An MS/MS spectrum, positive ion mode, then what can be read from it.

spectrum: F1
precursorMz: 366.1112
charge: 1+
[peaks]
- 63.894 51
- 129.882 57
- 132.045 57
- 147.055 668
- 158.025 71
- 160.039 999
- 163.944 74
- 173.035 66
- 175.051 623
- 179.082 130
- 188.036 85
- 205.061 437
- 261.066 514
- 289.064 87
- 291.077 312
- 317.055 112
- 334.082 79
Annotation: Ion C19H16N3O5+, likely [M+H]+ of C19H15N3O5; structure open. Confidence 0.73. Observed at 2111 s.
Peak formulas, by exact mass: 132.045 C8H6NO+ | 147.055 C8H7N2O+ | 160.039 C9H6NO2+ | 173.035 C9H5N2O2+ | 175.051 C9H7N2O2+ | 179.082 C9H11N2O2+ | 188.036 C10H6NO3+ | 205.061 C10H9N2O3+ | 261.066 C16H9N2O2+ | 291.077 C17H11N2O3+ (C2H5NO2 lost) | 334.082 C18H12N3O4+ (CH4O lost)

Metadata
Organism: Streptomyces coelicolor
Mass spectrometer: Diones UltiMate 3000
Preparation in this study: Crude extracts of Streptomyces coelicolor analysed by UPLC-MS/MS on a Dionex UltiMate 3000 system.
Study: Streptomyces data August 2019
Repository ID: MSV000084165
